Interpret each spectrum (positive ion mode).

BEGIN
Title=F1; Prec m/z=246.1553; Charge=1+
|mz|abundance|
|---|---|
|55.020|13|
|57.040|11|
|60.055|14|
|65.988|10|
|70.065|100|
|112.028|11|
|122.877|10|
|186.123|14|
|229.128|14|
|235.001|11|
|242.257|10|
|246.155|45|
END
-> Precursor loses NH3 to 229.128. C9H20N5O3+; most likely C9H19N5O3 as [M+H]+. No structure assigned. Likely class: Carboxylic acids and derivatives. A better scan would help confirm this. Estimated probability 0.92. It comes off at 631 s. Collision energy 35.
Ranked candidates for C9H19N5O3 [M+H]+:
- Arginylalanine, CC(NC(=O)C(N)CCCNC(=N)N)C(=O)O (0.38)
- alanylarginine, CC(N)C(=O)NC(CCCN=C(N)N)C(=O)O (0.04)
- none of these (0.58)

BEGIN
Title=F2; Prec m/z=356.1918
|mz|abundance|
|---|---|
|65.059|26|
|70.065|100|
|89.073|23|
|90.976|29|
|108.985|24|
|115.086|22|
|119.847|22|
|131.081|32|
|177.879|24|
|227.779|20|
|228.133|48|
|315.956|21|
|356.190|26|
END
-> C15H26N5O5+; most likely C15H25N5O5 as [M+H]+. No structure assigned. Likely class: Polypeptides. A better scan would help confirm this. Estimated probability 0.90. It comes off at 631 s. Collision energy 35.

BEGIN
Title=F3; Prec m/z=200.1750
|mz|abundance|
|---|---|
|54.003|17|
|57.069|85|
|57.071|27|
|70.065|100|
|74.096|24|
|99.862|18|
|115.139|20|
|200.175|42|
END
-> C10H22N3O+; most likely C10H21N3O as [M+H]+. No structure assigned. Estimated probability 0.73. The spectrum may be mixed. It comes off at 629 s. Collision energy 35.
Ranked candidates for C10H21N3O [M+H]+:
- Diethylcarbamazine, CCN(CC)C(=O)N1CCN(C)CC1 (0.12)
- none of these (0.88)

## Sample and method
Species: Homo sapiens
Mass spectrometer: Obitrap ID-X Tribrid
Sample: time: 2-10 days (fresh, pre-placement); method: HILIC, positive ESI, metabolomics; decomposition stage: Fresh; clinical group: deceased body donor; material: tibial bone
Dataset: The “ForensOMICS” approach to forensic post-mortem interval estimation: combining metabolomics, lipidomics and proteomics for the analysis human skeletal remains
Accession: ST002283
